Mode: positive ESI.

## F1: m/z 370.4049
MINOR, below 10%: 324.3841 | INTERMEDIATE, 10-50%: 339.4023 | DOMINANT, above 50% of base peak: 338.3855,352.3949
Best ion formula, uncertain: C24H52NO+. It comes off at 3791 s.

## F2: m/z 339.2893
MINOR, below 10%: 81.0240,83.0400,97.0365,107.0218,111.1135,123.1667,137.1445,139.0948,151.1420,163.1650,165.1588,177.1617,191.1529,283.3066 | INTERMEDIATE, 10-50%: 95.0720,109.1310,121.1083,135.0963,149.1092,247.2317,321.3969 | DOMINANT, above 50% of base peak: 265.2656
Composition C21H39O3+; not identified further. A better scan would help confirm this. Some main peaks are unassigned, so the spectrum may be mixed. It comes off at 3686 s.

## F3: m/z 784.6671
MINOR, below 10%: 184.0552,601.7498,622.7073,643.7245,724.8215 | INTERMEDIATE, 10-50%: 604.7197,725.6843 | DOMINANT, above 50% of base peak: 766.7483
Composition C46H90NO8+; not identified further. A better scan would help confirm this. Some main peaks are unassigned, so the spectrum may be mixed. It comes off at 3675 s.

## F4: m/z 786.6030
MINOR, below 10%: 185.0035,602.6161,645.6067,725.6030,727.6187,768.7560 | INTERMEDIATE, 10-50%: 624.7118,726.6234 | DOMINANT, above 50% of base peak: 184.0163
Best ion formula, uncertain: C44H85NO8P+. A better scan would help confirm this. Estimated probability 0.74. It comes off at 3731 s.
Annotated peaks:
m/z 184.0163 C7H7NO3P+

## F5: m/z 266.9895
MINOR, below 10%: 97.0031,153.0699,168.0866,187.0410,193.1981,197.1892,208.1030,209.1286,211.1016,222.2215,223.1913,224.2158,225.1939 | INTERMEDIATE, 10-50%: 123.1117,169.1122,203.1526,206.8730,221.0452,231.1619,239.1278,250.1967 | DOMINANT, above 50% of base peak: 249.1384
Likely inorganic or metal-containing ion. A better scan would help confirm this. Estimated probability 0.78. It comes off at 3786 s.

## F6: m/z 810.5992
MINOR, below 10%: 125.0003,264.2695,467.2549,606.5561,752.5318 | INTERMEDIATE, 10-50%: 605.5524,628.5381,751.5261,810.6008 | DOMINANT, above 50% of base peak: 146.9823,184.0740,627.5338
Best ion formula, uncertain: C44H86NNaO8P+. A better scan would help confirm this. Estimated probability 0.90. It comes off at 3764 s.
Annotated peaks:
m/z 146.9823 C2H5NaO4P+
m/z 605.5524 C39H73O4+
m/z 751.5261 C41H77NaO8P+ loss of C3H9N
m/z 810.6008 precursor

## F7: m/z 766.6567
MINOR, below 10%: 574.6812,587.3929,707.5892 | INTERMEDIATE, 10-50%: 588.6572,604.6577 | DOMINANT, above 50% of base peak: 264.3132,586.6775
Composition C46H88NO7+; not identified further. A better scan would help confirm this. Some main peaks are unassigned, so the spectrum may be mixed. It comes off at 3677 s.

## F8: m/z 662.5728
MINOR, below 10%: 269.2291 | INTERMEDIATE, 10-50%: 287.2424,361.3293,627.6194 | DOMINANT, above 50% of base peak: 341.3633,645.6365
Composition C41H76NO5+; not identified further. A better scan would help confirm this. Some main peaks are unassigned, so the spectrum may be mixed. It comes off at 3700 s.

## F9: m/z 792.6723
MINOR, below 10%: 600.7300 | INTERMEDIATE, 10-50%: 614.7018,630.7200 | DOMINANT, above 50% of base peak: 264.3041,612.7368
Composition C48H90NO7+; not identified further. A better scan would help confirm this. Some main peaks are unassigned, so the spectrum may be mixed. It comes off at 3676 s.

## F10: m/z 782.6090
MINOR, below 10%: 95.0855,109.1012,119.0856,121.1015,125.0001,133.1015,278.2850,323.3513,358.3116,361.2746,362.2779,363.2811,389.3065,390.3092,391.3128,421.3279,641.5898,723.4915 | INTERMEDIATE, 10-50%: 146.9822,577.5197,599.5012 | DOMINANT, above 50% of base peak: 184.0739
Best ion formula, uncertain: C45H85NO7P+. Class: Glycerophospholipids. A better scan would help confirm this. Estimated probability 0.76. It comes off at 3718 s.
Annotated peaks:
m/z 95.0855 C7H11+
m/z 184.0739 C5H15NO4P+
m/z 361.2746 C23H37O3+
m/z 577.5197 C37H69O4+
m/z 641.5898 C43H77O3+

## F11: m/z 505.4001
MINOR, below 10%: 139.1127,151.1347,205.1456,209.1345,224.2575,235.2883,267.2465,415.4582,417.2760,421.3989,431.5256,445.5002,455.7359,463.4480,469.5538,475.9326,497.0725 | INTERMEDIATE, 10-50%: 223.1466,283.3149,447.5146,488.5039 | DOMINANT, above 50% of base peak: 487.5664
Best ion formula, uncertain: C30H53N2O4+. A better scan would help confirm this. Some main peaks are unassigned, so the spectrum may be mixed. It comes off at 3747 s.

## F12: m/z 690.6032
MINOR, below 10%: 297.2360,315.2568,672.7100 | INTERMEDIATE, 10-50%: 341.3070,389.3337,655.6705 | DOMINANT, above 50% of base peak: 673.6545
Composition C43H80NO5+; not identified further. A better scan would help confirm this. Some main peaks are unassigned, so the spectrum may be mixed. It comes off at 3803 s.

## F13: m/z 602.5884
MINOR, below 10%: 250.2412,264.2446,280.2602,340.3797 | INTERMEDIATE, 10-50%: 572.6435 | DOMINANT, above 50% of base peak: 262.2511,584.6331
Composition C40H76NO2+; not identified further. A better scan would help confirm this. Some main peaks are unassigned, so the spectrum may be mixed. It comes off at 3731 s.

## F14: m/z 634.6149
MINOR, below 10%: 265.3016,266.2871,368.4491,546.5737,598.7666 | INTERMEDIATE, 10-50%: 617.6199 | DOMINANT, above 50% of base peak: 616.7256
Composition C41H80NO3+; not identified further. A better scan would help confirm this. Some main peaks are unassigned, so the spectrum may be mixed. It comes off at 3773 s.

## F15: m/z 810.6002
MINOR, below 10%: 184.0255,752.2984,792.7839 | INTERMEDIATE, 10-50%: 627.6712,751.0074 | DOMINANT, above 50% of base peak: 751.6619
Best ion formula, uncertain: C46H85NO8P+. Some main peaks are unassigned, so the spectrum may be mixed. It comes off at 3706 s.

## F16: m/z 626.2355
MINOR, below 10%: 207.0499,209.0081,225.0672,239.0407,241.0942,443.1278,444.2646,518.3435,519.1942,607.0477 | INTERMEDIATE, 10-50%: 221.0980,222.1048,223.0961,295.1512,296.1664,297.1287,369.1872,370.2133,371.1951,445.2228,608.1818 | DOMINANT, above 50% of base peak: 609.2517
Likely siloxane background ion. A better scan would help confirm this. Estimated probability 0.93. It comes off at 3700 s.

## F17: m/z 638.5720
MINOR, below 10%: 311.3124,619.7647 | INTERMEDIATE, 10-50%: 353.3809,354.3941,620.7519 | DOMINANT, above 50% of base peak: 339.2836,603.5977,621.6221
Best ion formula, uncertain: C39H76NO5+. Some main peaks are unassigned, so the spectrum may be mixed. It comes off at 3691 s.

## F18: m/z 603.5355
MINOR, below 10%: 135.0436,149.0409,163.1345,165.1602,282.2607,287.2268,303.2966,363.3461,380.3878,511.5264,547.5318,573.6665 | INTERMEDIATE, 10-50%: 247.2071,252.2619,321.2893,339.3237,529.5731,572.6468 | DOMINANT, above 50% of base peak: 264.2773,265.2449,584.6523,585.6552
Best ion formula, uncertain: C39H71O4+. Some main peaks are unassigned, so the spectrum may be mixed. It comes off at 3695 s.

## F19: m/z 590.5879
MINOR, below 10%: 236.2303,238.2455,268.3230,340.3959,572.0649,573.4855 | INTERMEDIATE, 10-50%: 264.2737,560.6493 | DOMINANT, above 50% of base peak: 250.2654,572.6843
Composition C39H76NO2+; not identified further. A better scan would help confirm this. Some main peaks are unassigned, so the spectrum may be mixed. It comes off at 3774 s.

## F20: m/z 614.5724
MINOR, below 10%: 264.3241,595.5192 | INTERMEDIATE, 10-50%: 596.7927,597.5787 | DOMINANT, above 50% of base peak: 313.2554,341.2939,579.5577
Composition C37H76NO5+; not identified further. Class: Glycerolipids. A better scan would help confirm this. Estimated probability 0.95. It comes off at 3798 s.

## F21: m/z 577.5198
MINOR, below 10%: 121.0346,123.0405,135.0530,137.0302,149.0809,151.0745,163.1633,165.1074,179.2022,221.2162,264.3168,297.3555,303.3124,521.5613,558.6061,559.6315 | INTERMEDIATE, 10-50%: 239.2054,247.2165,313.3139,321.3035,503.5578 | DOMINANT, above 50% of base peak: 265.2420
Composition C37H69O4+; not identified further. A better scan would help confirm this. Some main peaks are unassigned, so the spectrum may be mixed. It comes off at 3672 s.

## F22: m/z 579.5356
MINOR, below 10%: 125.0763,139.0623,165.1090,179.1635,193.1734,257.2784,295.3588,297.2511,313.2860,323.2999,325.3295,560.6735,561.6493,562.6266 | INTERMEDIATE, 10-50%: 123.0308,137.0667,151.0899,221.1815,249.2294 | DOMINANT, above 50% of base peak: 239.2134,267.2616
Composition C37H71O4+; not identified further. A better scan would help confirm this. It comes off at 3800 s.

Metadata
Organism: Homo sapiens
MS platform: LTQ Orbitrap Velos
Sample metadata: treatment: mock infection (no virus); material: primary lung fibroblasts; time: 12 h; method: lipidomics LC-MS/MS, positive mode, HSS T3, LTQ Orbitrap Velos
Study: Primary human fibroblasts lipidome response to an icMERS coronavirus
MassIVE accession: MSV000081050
